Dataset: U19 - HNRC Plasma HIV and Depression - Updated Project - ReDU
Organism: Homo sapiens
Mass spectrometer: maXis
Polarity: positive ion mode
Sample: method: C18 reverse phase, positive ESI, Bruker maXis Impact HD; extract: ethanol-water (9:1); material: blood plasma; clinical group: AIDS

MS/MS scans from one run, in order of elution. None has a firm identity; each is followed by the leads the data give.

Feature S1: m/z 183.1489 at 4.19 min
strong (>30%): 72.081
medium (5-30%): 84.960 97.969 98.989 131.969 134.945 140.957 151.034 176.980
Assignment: Tentative composition C10H19N2O+.
Peak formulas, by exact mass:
  72.081 = C4H10N+

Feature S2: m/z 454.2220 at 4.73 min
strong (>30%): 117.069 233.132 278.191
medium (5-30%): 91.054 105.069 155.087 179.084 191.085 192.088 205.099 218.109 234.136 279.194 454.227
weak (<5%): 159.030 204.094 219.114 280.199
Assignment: [M+H]+ of C26H31NO6, probably C[N+](C)(CCC=C1c2ccccc2CCc2ccccc21)C1OC(C(=O)[O-])C(O)C(O)C1O.
Possible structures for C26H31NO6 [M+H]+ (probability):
  C[N+](C)(CCC=C1c2ccccc2CCc2ccccc21)C1OC(C(=O)[O-])C(O)C(O)C1O (0.76)
  something else (0.24)
Peak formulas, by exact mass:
  91.054 = C7H7+ benzyl/tropylium
  105.069 = C8H9+
  117.069 = C9H9+
  191.085 = C15H11+
  233.132 = C18H17+ from *CCC=C1c2ccccc2CCc2ccccc21
  278.191 = C20H24N+
  454.227 = C26H32NO6+ precursor

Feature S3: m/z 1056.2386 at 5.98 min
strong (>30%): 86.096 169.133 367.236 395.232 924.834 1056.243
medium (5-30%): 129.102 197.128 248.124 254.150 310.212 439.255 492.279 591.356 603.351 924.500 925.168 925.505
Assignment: Small ions: 86.096 C5H12N+. Commonly read as 86.096 (leucine or isoleucine immonium), though other structures fit.

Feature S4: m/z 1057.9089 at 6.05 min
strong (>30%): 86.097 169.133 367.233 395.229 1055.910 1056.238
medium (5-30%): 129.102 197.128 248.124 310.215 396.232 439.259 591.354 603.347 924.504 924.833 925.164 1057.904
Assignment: Small ions: 169.133 C9H17N2O+, 129.102 C6H13N2O+, 86.097 C5H12N+. Commonly read as 86.097 (leucine or isoleucine immonium), though other structures fit.

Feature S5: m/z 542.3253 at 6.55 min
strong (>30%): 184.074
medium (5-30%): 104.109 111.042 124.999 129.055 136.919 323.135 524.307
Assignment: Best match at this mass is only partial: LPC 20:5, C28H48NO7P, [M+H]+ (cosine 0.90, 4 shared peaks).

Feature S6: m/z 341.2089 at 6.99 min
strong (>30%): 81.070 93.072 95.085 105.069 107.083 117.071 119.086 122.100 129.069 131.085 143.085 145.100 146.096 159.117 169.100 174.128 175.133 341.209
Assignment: Tentative composition C20H30NaO3+.
